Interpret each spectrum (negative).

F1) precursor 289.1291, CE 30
57.0344: 11.3 [C3H5O-], 59.0138: 100.0 [C2H3O2-], 69.8800: 8.3, 97.0666: 9.6 [C6H9O-], 113.0608: 15.3 [C6H9O2-]
121.0844: 7.8, 228.9755: 15.5, 255.7941: 8.6, 289.1305: 18.9 [C13H21O7- (precursor)]
Annotation: Best ion formula, uncertain: C13H21O7-. Estimated probability 0.80. The spectrum may be mixed. Observed at 6.1 min.

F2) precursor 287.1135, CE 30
59.0138: 100.0 [C2H3O2-], 87.0089: 8.8 [C3H3O3-], 97.0660: 5.9 [C6H9O-], 185.9630: 8.7, 203.9745: 9.1
227.9725: 10.1, 233.1102: 5.3, 287.1145: 15.1 [C13H19O7- (precursor)]
Annotation: Best ion formula, uncertain: C13H19O7-. Estimated probability 0.56. The spectrum may be mixed. Observed at 6.1 min.

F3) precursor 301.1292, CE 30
59.0139: 100.0 [C2H3O2-], 61.9886: 33.6, 69.9136: 30.7, 73.0299: 41.1 [C3H5O2-], 87.0091: 32.0 [C3H3O3-]
149.1084: 30.9, 301.1285: 45.2 [C14H21O7- (precursor)]
Annotation: Best ion formula, uncertain: C14H21O7-. Estimated probability 0.62. The spectrum may be mixed. Observed at 6.1 min.

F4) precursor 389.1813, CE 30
59.0138: 100.0 [C2H3O2-], 87.0090: 6.0 [C3H3O3-], 97.9975: 4.9
Annotation: Best ion formula, uncertain: C18H29O9-. Estimated probability 0.85. The spectrum may be mixed. Observed at 6.1 min.

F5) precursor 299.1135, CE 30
57.0346: 70.1 [C3H5O-], 59.0141: 84.6 [C2H3O2-], 87.0089: 68.2 [C3H3O3-], 156.8928: 41.8, 217.0026: 100.0
Annotation: Best ion formula, uncertain: C14H19O7-. A better scan would help confirm this. Estimated probability 0.83. The spectrum may be mixed. Observed at 6.1 min.

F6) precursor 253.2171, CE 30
50.9807: 8.5, 67.9932: 9.0, 87.0084: 10.3, 209.1545: 45.8 [C13H21O2- (C3H8 lost)], 246.7269: 8.3
253.2173: 100.0 [C16H29O2- (precursor)]
Annotation: Best ion formula, uncertain: C16H29O2-. Estimated probability 0.89. The spectrum may be mixed. Observed at 6.1 min.

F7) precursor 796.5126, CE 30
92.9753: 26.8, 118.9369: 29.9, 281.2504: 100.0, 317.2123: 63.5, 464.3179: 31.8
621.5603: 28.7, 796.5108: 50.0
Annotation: Best ion formula, uncertain: C43H75NO10P-. Observed at 6.1 min.

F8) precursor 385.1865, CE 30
59.0139: 100.0 [C2H3O2-], 113.0609: 80.1 [C6H9O2-], 121.1160: 44.5, 171.1019: 55.6 [C9H15O3-]
Annotation: Best ion formula, uncertain: C19H29O8-. Estimated probability 0.64. The spectrum may be mixed. Observed at 6.1 min.

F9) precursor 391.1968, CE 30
59.0138: 100.0 [C2H3O2-], 82.8903: 22.1, 87.0088: 42.5 [C3H3O3-], 97.0658: 23.8 [C6H9O-]
Annotation: Best ion formula, uncertain: C18H31O9-. Estimated probability 0.90. The spectrum may be mixed. Observed at 6.1 min.

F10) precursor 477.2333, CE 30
57.0345: 39.3 [C3H5O-], 59.0139: 100.0 [C2H3O2-], 97.0660: 32.4 [C6H9O-], 155.9414: 24.5, 192.7931: 22.8
468.0780: 29.5
Annotation: Best ion formula, uncertain: C22H37O11-. Estimated probability 0.57. Observed at 6.1 min.

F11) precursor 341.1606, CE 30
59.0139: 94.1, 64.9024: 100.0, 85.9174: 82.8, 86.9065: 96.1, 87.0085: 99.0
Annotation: Composition C17H25O7-; not identified further. A better scan would help confirm this. The spectrum may be mixed. Observed at 6.1 min.

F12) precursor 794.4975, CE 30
178.0193: 26.9, 200.1233: 22.9, 281.2490: 100.0 [C18H33O2-], 315.1960: 32.3 [C20H27O3-]
Annotation: Best ion formula, uncertain: C43H73NO10P-. A better scan would help confirm this. Estimated probability 0.68. Observed at 6.1 min.

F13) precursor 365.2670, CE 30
53.9770: 2.5, 55.9896: 2.6, 59.0138: 6.6 [C2H3O2-], 75.8937: 2.3, 139.0231: 2.4
283.2243: 3.1, 283.2331: 1.8, 283.2644: 100.0 [C18H35O2- (C2H3NaO2 lost)], 365.2665: 13.0 [C20H38NaO4- (precursor)]
Annotation: Best ion formula, uncertain: C20H38NaO4-. This ion alone may not settle the call. Estimated probability 0.76. Observed at 6.1 min.

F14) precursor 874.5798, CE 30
91.9436: 3.6, 143.1078: 4.3 [C8H15O2-], 168.0436: 10.8 [C4H11NO4P-], 224.0710: 5.0 [C14H10NO2-], 281.2490: 68.5 [C18H33O2-]
293.2123: 100.0 [C18H29O3-], 293.2525: 6.5, 294.2155: 5.7, 295.2281: 4.5 [C18H31O3-], 307.2288: 9.9
414.1209: 3.7, 496.8065: 4.3, 506.3261: 10.8 [C25H49NO7P-]
Annotation: Probably PC 36:3;O2, C44H82NO10P, as [M+CH3COO]-. Estimated probability 0.75. Observed at 6.1 min.

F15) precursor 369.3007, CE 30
59.0139: 35.4 [C2H3O2-], 87.0090: 19.8 [C3H3O3-], 99.0087: 100.0 [C4H3O3-], 232.9819: 18.0, 259.9759: 18.1
369.3006: 69.4 [C22H41O4- (precursor)]
Annotation: C22H41O4-; most likely C22H42O4 as [M-H]-. No structure assigned. Estimated probability 0.77. The spectrum may be mixed. Observed at 6.1 min.
Candidates for C22H42O4 [M-H]-, with the chance of each: 27% 4-octadecoxy-4-oxobutanoic acid, CCCCCCCCCCCCCCCCCCOC(=O)CCC(=O)O; 8% 4-(16-methylheptadecoxy)-4-oxobutanoic acid, CC(C)CCCCCCCCCCCCCCCOC(=O)CCC(=O)O; 65% something else

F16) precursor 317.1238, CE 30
57.0346: 32.9 [C3H5O-], 59.0137: 100.0 [C2H3O2-], 87.0086: 37.4 [C3H3O3-], 87.0456: 19.2 [C4H7O2-], 99.0452: 62.4 [C5H7O2-]
166.0748: 16.0, 225.2021: 16.4
Annotation: Best ion formula, uncertain: C14H21O8-. Estimated probability 0.57. The spectrum may be mixed. Observed at 6.1 min.

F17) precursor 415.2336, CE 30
59.0137: 100.0 [C2H3O2-], 87.0089: 77.6 [C3H3O3-], 99.0454: 20.0 [C5H7O2-], 143.0717: 27.9 [C7H11O3-], 229.0055: 26.9
Annotation: Composition C21H35O8-; not identified further. A better scan would help confirm this. Estimated probability 0.96. The spectrum may be mixed. Observed at 6.1 min.

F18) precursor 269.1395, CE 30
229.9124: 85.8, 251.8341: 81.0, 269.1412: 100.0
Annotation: Composition C14H21O5-; not identified further. A better scan would help confirm this. The spectrum may be mixed. Observed at 6.1 min.

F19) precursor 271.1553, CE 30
59.0139: 77.5 [C2H3O2-], 87.0090: 100.0 [C3H3O3-], 227.1280: 58.4 [C12H19O4- (C2H4O lost)], 249.0112: 57.3, 271.1565: 77.1 [C14H23O5- (precursor)]
Annotation: Best ion formula, uncertain: C14H23O5-. Estimated probability 0.67. The spectrum may be mixed. Observed at 6.1 min.

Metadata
Sample origin: Caenorhabditis elegans
Acquired on: Thermo Orbitrap ID-X Tribrid
Sample metadata: method: negative mode lipidomics, C18; genotype: osm-8(dr170) ptr-23(dr180) double mutant; medium: NGM plates with OP50, 51 mM NaCl; time: day 1 adult; material: whole worms (day 1 adults); chromatography: Reversed phase; Thermo Accucore Vanquish C18+ UHPLC (100 x 2.1mm, 1.5um)
Dataset: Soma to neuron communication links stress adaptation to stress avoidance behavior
